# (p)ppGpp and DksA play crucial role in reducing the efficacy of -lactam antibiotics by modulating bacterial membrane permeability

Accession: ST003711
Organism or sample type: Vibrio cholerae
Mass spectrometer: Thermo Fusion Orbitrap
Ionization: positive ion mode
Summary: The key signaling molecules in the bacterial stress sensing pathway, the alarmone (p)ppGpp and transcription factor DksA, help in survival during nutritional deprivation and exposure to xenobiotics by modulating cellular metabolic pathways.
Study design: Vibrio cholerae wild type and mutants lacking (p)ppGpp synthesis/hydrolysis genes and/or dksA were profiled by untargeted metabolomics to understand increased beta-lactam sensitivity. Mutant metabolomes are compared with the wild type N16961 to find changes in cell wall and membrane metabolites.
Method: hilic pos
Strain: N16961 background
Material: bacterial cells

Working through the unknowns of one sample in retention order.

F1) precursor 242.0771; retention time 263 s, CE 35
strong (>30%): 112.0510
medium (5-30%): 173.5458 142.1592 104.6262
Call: The ion is C9H12N3O5+. Confidence 0.99. The spectrum may be mixed.
Candidates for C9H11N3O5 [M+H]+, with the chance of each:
  Nc1ccn(C2OC(CO)C(O)C2=O)c(=O)n1 (7%)
  Nc1ccn(C(C=O)OC(C=O)CO)c(=O)n1 (7%)
  not listed (86%)

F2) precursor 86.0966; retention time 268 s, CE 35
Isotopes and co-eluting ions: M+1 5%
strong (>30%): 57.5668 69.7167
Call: Best ion formula, uncertain: C5H12N+. This scan alone may not settle the call. Much of the strong signal is not assigned to this ion.

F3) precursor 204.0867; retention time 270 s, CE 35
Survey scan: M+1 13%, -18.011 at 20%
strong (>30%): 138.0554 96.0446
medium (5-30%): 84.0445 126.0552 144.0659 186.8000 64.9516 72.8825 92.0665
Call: Neutral losses: C2H4O2 to 144.0659. Likely N-acetylglucosamine, CC(=O)NC1C(O)OC(CO)C(O)C1O or a close isomer (C8H15NO6, [M+H-H2O]+). Likely class: Organooxygen compounds. Confidence 0.72.
Candidates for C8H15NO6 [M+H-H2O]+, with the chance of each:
  N-acetylglucosamine, CC(=O)NC1C(O)OC(CO)C(O)C1O (44%)
  N-Acetyl-D-Mannosamine, CC(=O)NC(C=O)C(O)C(O)C(O)CO (5%)
  not listed (51%)

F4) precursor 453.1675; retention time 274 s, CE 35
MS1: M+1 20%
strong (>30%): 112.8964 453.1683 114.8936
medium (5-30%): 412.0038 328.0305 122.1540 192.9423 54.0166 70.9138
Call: Best ion formula, uncertain: C24H30KO6+. Another ion of the same compound would help confirm this. Much of the strong signal is not assigned to this ion.

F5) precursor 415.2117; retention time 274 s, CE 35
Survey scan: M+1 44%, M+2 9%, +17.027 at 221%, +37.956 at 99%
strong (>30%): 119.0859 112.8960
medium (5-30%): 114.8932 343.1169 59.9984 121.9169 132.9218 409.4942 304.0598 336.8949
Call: Best ion formula, uncertain: C24H31O6+. This scan alone may not settle the call. Much of the strong signal is not assigned to this ion.

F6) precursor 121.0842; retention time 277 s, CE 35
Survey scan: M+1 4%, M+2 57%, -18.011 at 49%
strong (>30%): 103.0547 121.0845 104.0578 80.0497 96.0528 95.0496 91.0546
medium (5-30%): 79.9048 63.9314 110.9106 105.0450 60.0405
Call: Neutral losses: NH3 to 104.0578. The ion is C8H10N+. What was isolated is the M+1 isotope of that ion.

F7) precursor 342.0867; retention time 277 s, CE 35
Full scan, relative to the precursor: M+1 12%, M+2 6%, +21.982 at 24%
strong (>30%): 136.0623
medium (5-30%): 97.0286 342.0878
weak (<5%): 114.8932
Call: Not annotated.

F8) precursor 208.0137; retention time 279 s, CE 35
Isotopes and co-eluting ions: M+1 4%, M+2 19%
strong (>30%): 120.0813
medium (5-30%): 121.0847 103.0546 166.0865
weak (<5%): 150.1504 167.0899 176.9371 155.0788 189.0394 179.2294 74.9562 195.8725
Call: No annotation.

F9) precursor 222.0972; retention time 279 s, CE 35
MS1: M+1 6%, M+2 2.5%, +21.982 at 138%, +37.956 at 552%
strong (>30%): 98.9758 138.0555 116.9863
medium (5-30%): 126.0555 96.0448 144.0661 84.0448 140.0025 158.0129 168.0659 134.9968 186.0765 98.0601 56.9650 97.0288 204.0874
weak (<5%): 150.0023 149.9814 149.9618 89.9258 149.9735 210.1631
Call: The ion is C8H16NO6+. Much of the strong signal is not assigned to this ion.

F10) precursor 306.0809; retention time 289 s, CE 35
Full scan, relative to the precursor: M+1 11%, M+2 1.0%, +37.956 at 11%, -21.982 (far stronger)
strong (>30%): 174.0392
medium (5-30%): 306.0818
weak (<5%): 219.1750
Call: Neutral losses: C5H8O4 to 174.0392. [M+Na]+ of C10H13N5O5; a weak lead is Guanosine, Nc1nc2c(ncn2C2OC(CO)C(O)C2O)c(=O)[nH]1 or something close to it. Confidence 0.56.
Candidates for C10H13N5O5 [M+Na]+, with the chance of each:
  Guanosine, Nc1nc2c(ncn2C2OC(CO)C(O)C2O)c(=O)[nH]1 (24%)
  9-pentofuranosyl-9H-purin-6-amine 1-oxide, N=c1c2ncn(C3OC(CO)C(O)C3O)c2ncn1O (3%)
  not listed (73%)

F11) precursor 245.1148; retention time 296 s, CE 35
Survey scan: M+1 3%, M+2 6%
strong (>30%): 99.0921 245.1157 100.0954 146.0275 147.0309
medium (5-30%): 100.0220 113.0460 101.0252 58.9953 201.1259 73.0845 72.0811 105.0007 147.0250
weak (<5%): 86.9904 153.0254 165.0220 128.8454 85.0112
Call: Best ion formula, uncertain: C10H18N3O2S+. What was isolated is the M+1 isotope of that ion. Confidence 0.80.

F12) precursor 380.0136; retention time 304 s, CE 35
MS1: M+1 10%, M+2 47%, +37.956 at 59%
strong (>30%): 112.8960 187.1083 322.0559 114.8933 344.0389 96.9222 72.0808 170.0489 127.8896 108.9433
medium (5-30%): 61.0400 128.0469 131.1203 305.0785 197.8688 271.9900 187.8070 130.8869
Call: Neutral losses: HCl to 344.0389.

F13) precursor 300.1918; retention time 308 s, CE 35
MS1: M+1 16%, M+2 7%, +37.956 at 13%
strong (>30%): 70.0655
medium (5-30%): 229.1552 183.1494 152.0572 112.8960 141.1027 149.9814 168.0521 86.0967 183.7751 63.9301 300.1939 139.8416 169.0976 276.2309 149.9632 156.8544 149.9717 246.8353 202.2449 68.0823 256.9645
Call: Likely formula C14H25N3O4 ([M+H]+, ion C14H26N3O4+). Confidence 0.81.
Candidates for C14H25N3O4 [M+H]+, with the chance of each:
  Ala-Pro-Ile, CCC(C)C(NC(=O)C1CCCN1C(=O)C(C)N)C(=O)O (17%)
  Ala-Pro-Leu, CC(C)CC(NC(=O)C1CCCN1C(=O)C(C)N)C(=O)O (11%)
  Ile-Pro-Ala, CCC(C)C(N)C(=O)N1CCCC1C(=O)NC(C)C(=O)O (5%)
  Pro-Ile-Ala, CCC(C)C(NC(=O)C1CCCN1)C(=O)NC(C)C(=O)O (4%)
  CCC(C)C(NC(=O)C1CCCN1C(=O)CNC)C(=O)O (in silico) (3%)
  not listed (60%)

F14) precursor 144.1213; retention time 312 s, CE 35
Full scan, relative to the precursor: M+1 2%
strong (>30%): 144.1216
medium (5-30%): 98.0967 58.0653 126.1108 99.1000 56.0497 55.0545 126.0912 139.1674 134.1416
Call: Neutral losses: H2O to 126.1108, CH3NO to 99.1000. Likely formula C7H14N2O ([M+H]+, ion C7H15N2O+). What was isolated is the M+1 isotope of that ion. Confidence 0.83.

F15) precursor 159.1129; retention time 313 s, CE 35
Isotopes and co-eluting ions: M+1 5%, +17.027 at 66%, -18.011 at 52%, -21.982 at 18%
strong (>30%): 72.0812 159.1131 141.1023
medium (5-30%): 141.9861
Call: Neutral losses: H2O to 141.1023. Likely formula C7H14N2O2 ([M+H]+, ion C7H15N2O2+). Confidence 0.83.
Candidates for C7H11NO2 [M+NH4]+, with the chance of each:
  Guvacoline, COC(=O)C1=CCCNC1 (14%)
  not listed (86%)

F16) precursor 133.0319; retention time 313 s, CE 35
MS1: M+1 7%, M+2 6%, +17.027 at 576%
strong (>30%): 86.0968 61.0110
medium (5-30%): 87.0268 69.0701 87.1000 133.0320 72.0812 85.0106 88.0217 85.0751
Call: Neutral losses: CH2O2 to 87.0268.

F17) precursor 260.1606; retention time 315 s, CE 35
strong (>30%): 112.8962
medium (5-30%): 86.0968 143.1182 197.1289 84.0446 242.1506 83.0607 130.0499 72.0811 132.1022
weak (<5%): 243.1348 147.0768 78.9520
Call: Likely formula C11H21N3O4 ([M+H]+, ion C11H22N3O4+). Much of the strong signal is not assigned to this ion. The spectrum may be mixed.

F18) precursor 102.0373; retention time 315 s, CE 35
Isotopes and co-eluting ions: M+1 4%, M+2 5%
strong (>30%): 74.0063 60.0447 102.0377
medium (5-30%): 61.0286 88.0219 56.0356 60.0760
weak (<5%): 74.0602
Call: Neutral losses: C2H4 to 74.0063.

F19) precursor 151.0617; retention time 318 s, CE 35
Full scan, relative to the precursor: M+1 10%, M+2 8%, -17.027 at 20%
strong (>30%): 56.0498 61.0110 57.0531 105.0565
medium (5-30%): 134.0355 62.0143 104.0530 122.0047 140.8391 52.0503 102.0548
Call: Neutral losses: NH3 to 134.0355, CH2O2 to 105.0565. Likely Methionine, CSCCC(N)C(=O)O (C5H11NO2S, [M+H]+). Likely class: Carboxylic acids and derivatives. What was isolated is the M+1 isotope of that ion. Confidence 0.86.

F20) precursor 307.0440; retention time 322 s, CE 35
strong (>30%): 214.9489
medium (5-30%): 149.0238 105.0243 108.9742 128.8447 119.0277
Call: Reads as inorganic or metal-containing ion. This scan alone may not settle the call. Confidence 0.78. The spectrum may be mixed.

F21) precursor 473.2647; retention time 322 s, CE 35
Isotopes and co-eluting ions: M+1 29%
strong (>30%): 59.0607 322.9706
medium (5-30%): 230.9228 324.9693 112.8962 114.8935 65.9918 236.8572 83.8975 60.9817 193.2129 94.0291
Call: No annotation.

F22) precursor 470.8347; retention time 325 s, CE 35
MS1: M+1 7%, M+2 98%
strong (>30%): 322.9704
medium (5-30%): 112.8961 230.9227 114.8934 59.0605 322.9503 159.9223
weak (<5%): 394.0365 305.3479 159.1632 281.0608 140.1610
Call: Reads as inorganic or metal-containing ion. Confidence 0.80.
